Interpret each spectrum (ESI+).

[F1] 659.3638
strong (>30%): 153.0183 [C7H5O4+]
medium (5-30%): 315.0699 309.2787 [C20H37O2+] 297.2777 297.0599 [C13H13O8+] 291.2692 [C20H35O+] 171.0290 [C7H7O5+] 163.1472 153.1272 [C10H17O+] 149.1329 [C11H17+] 139.1120 [C9H15O+] 137.1321 [C10H17+] 135.1171 [C10H15+] 123.1171 [C9H15+] 111.1171 [C8H15+] 109.1016 [C8H13+] 95.0862 [C7H11+] 93.0698 [C7H9+] 81.0704 [C6H9+] 69.0707 [C5H9+]
weak (<5%): 196.0984 171.1384 [C10H19O2+] 167.1431 [C11H19O+] 127.0389 [C6H7O3+] 121.1008 [C9H13+] 111.0809 [C7H11O+] 99.0805 [C6H11O+] 75.9885
Result: Ion formula probably C33H55O13+. (p = 0.78). Elutes at 5.2 min.

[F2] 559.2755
strong (>30%): 235.1691 [C15H23O2+]
medium (5-30%): 217.1586 [C15H21O+] 159.1168 [C12H15+]
weak (<5%): 397.2188 205.1584 199.1481 189.1638 175.1480 161.0964
Result: C27H43O12+; most likely C27H42O12 as [M+H]+. No structure assigned. Likely class: Prenol lipids. (p = 0.88). Elutes at 5.2 min.

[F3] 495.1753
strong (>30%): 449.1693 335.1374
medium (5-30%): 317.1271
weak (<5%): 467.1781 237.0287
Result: Neutral losses: CH2O2 to 449.1693. Candidate ion formulas, none certain: C18H31N4O10S+ (score 0.11, explains 77%). Elutes at 5.1 min.

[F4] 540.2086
strong (>30%): 107.0494 [C7H7O+]
medium (5-30%): 340.1025 [C15H18NO8+] 336.1530 336.1188 191.0718 133.0505 [C5H9O4+] 83.9315
Result: C25H34NO12+; most likely C25H30O12 as [M+NH4]+. No structure assigned. A better scan would help confirm this. (p = 0.91). Elutes at 5.5 min.

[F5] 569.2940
strong (>30%): 569.2935 [C27H46NaO11+ precursor] 407.2397 [C21H36NaO6+]
medium (5-30%): 425.4055 387.8520 381.2445 336.2539 52.0623
weak (<5%): 418.4010 375.0060 98.9080 54.9230
Result: Ion formula probably C27H46NaO11+. A better scan would help confirm this. (p = 0.70). Elutes at 6.0 min.

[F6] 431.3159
strong (>30%): 289.2164 [C19H29O2+] 271.2054 [C19H27O+]
medium (5-30%): 431.3147 [C27H43O4+ precursor] 348.3254 336.3683 336.2848 336.2464 253.1956 [C19H25+] 67.0285 62.9253
weak (<5%): 58.9700
Result: C27H43O4+; most likely C27H42O4 as [M+H]+. No structure assigned. (p = 0.86). Elutes at 5.8 min.
Structure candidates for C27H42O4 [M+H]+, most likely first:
  1beta-Hydroxycrabbogenin, C=C1CCC2(OC1)OC1CC3C4CCC5CC(O)CC(O)C5(C)C4CCC3(C)C1C2C, p=0.10
  CC1C2C(CC3C4CCC5CC(O)CCC5(C)C4C=CC32C)OC12CCC(C)(O)CO2, p=0.03
  not listed, p=0.87

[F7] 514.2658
strong (>30%): 235.0963 [C13H15O4+] 195.0650 [C10H11O4+]
medium (5-30%): 285.1483 257.1532 [C17H21O2+] 175.0753 [C11H11O2+] 163.0389 [C9H7O3+] 109.1015 [C8H13+]
weak (<5%): 317.1748
Result: Ion formula probably C25H40NO10+. Another ion of the same compound would help confirm this. (p = 0.61). Elutes at 5.2 min.

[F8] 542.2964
strong (>30%): 235.0963 [C13H15O4+] 195.0652 [C10H11O4+]
medium (5-30%): 542.2988 [C27H44NO10+ precursor] 317.1736 285.1482 [C18H21O3+] 257.1536 [C17H21O2+] 175.0755 [C11H11O2+] 163.0389 [C9H7O3+] 109.1013 [C8H13+]
weak (<5%): 221.0802 [C12H13O4+]
Result: C27H44NO10+; most likely C27H40O10 as [M+NH4]+. No structure assigned. (p = 0.73). Elutes at 5.3 min.

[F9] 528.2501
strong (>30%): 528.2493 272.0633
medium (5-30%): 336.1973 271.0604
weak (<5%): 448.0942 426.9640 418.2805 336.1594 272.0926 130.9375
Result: Ion formula probably C24H40NaO11+. What was isolated is the M+1 isotope of that ion. Elutes at 5.5 min.

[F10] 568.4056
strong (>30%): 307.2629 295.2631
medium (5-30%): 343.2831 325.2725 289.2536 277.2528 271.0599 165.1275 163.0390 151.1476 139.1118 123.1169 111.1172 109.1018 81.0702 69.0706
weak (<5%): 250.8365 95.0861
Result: Candidate ion formulas, none certain: C28H58NO10+ (score 0.72, explains 78%). If right, neutral C28H54O10, [M+NH4]+. Assuming C28H58NO10+: peaks explained: 307.2629 C20H35O2+, 295.2631 C19H35O2+, 289.2536 C20H33O+, 277.2528 C19H33O+, 165.1275 C11H17O+, 163.0390 C9H7O3+, 151.1476 C11H19+, 139.1118 C9H15O+, 123.1169 C9H15+, 111.1172 C8H15+, 109.1018 C8H13+, 95.0861 C7H11+, 81.0702 C6H9+, 69.0706 C5H9+. Elutes at 5.1 min.

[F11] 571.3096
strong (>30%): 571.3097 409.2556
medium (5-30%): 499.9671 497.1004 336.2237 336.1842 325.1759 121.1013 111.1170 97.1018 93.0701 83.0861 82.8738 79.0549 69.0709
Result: Neutral losses: C6H10O5 to 409.2556. Low-mass fragments fit 121.1013 C9H13+, 111.1170 C8H15+, 93.0701 C7H9+, 83.0861 C6H11+. Elutes at 5.8 min.

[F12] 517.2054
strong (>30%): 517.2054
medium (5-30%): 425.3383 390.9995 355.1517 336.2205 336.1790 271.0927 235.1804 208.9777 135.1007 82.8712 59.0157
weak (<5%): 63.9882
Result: Ion formula probably C25H34NaO10+. A better scan would help confirm this. Elutes at 5.5 min.

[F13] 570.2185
strong (>30%): 107.0494 [C7H7O+]
medium (5-30%): 145.0495 [C6H9O4+] 127.0391 [C6H7O3+] 97.0288 [C5H5O2+] 91.0547 [C7H7+] 85.0289 [C4H5O2+]
weak (<5%): 163.0601 [C6H11O5+]
Result: Tentatively O=C(OCc1ccccc1)c1ccccc1OC1OC(COC2OC(CO)C(O)C(O)C2O)C(O)C(O)C1O or a related isomer (C26H32O13, [M+NH4]+). (p = 0.52). Elutes at 5.2 min.
Structure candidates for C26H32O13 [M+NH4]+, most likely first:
  O=C(OCc1ccccc1)c1ccccc1OC1OC(COC2OC(CO)C(O)C(O)C2O)C(O)C(O)C1O, p=0.18
  not listed, p=0.82

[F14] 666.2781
strong (>30%): 235.0962 [C13H15O4+] 195.0652 [C10H11O4+] 153.0182 [C7H5O4+]
medium (5-30%): 315.0714 [C13H15O9+] 297.0607 [C13H13O8+] 285.1469 257.1535 [C17H21O2+] 253.1430 [C14H21O4+] 235.1327 [C14H19O3+] 217.1224 [C14H17O2+] 207.1379 [C13H19O2+] 194.7830 193.1225 [C12H17O2+] 175.0763 [C11H11O2+] 171.0289 [C7H7O5+] 163.0389 [C9H7O3+] 139.0095 127.0385 [C6H7O3+] 109.1017 [C8H13+] 102.0286 95.0860 [C7H11+]
weak (<5%): 51.0187
Result: Ion formula probably C32H44NO14+. Another ion of the same compound would help confirm this. (p = 0.51). Elutes at 5.4 min.

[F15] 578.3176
strong (>30%): 237.1849 [C15H25O2+] 219.1742 [C15H23O+]
medium (5-30%): 549.3072 399.2393 [C21H35O7+] 390.0844 381.2248 336.3191 335.2577 [C21H35O3+] 201.1635 [C15H21+] 191.1794 [C14H23+] 177.1636 [C13H21+] 177.1261 161.1325 [C12H17+] 159.1168 [C12H15+] 145.0492 [C6H9O4+] 135.1166 [C10H15+] 127.0391 [C6H7O3+] 121.1015 [C9H13+] 109.1017 [C8H13+] 95.0859 [C7H11+] 85.0290 [C4H5O2+]
weak (<5%): 513.9643 247.8054 163.1114 [C11H15O+] 125.9242 88.9034 88.8767 80.0852
Result: C27H48NO12+; most likely C27H44O12 as [M+NH4]+. No structure assigned. (p = 0.78). Elutes at 5.9 min.

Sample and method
Sample origin: Fuchsia procumbens
Acquired on: Orbitrap Fusion
Material: leaf
Setting: botanical garden, adult live plants
Dataset: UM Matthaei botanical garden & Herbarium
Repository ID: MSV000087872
